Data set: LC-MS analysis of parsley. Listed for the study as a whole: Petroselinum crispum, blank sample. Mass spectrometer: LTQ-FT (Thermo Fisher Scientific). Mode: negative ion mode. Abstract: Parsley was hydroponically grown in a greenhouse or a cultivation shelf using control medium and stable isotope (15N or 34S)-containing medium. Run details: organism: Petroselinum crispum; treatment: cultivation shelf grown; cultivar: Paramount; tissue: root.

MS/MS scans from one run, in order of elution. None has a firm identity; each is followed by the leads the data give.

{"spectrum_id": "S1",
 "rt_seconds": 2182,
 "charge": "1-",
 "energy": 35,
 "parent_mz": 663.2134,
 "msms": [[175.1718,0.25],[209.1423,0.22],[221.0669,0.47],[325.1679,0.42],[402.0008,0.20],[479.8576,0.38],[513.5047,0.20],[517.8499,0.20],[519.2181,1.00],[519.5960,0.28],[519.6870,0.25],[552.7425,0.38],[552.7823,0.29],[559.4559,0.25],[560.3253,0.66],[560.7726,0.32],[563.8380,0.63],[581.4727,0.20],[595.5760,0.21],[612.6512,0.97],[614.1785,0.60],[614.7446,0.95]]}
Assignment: Ion formula probably C28H39O18-. Some main peaks are unassigned, so the spectrum may be mixed.

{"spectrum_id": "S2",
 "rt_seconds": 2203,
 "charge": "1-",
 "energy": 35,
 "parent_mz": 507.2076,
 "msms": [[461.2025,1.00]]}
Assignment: Ion formula C22H35O13-; adduct and structure open. This scan alone may not settle the call. Estimated probability 0.96.
Peaks: 461.2025 C21H33O11- loss of CH2O2

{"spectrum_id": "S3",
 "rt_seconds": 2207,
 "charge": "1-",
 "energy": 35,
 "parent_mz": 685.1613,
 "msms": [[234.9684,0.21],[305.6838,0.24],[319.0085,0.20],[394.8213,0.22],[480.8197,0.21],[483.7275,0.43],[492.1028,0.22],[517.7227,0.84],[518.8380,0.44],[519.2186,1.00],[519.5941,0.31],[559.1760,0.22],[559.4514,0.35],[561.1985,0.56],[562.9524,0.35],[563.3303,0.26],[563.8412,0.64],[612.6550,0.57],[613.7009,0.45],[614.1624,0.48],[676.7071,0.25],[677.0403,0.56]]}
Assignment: Ion formula probably C29H33O19-. This scan alone may not settle the call. Some main peaks are unassigned, so the spectrum may be mixed.

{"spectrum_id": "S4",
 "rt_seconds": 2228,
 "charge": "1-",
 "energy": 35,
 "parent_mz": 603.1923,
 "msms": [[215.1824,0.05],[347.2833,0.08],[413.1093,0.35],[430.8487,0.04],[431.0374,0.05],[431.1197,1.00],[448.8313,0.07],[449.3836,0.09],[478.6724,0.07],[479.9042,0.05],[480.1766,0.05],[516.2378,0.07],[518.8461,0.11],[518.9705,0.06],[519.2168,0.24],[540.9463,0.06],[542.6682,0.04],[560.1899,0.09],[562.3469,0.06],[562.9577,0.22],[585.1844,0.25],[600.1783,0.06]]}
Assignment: Ion formula probably C26H35O16-. Estimated probability 0.81.
Peaks: 413.1093 C18H21O11-; 431.1197 C18H23O12-; 585.1844 C26H33O15- loss of H2O

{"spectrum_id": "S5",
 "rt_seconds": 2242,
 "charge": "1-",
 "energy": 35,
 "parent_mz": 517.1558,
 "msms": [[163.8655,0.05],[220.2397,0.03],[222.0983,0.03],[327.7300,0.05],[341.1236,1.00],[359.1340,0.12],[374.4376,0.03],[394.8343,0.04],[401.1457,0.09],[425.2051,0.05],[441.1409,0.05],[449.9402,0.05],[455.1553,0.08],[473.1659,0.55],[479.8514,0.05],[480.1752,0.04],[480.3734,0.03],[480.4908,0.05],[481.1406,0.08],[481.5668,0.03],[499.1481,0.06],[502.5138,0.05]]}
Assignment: Ion formula probably C22H29O14-. Estimated probability 0.81.
Peaks: 341.1236 C16H21O8-; 359.1340 C16H23O9-; 401.1457 C18H25O10-; 441.1409 C20H25O11- loss of C2H4O3; 455.1553 C21H27O11- loss of CH2O3; 473.1659 C21H29O12- loss of CO2; 499.1481 C22H27O13- loss of H2O

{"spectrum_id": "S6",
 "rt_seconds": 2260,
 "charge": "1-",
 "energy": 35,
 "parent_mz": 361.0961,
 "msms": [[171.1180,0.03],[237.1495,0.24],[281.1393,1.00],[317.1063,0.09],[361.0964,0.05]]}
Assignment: Ion formula probably C15H21O8S-. Estimated probability 0.67.
Peaks: 237.1495 C14H21O3-; 281.1393 C15H21O5- loss of SO3; 317.1063 C14H21O6S- loss of CO2; 361.0964 precursor

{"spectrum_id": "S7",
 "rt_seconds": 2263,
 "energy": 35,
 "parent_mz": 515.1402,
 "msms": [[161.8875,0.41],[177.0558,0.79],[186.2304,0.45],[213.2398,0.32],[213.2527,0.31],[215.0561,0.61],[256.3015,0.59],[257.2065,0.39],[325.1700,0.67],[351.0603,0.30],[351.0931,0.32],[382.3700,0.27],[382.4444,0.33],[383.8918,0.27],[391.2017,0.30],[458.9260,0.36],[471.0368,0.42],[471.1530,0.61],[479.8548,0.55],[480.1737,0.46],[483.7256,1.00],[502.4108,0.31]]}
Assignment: Ion formula probably C22H27O14-. Some main peaks are unassigned, so the spectrum may be mixed.

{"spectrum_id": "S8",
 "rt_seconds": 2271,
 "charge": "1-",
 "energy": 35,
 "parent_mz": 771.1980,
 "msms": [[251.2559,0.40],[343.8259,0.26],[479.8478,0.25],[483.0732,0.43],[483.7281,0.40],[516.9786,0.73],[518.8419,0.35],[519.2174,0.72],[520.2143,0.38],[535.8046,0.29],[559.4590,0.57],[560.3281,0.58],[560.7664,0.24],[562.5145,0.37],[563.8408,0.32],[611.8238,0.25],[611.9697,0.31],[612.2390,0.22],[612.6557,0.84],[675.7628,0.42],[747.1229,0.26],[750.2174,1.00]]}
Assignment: Ion formula probably C33H39O21-. This scan alone may not settle the call. Some main peaks are unassigned, so the spectrum may be mixed.
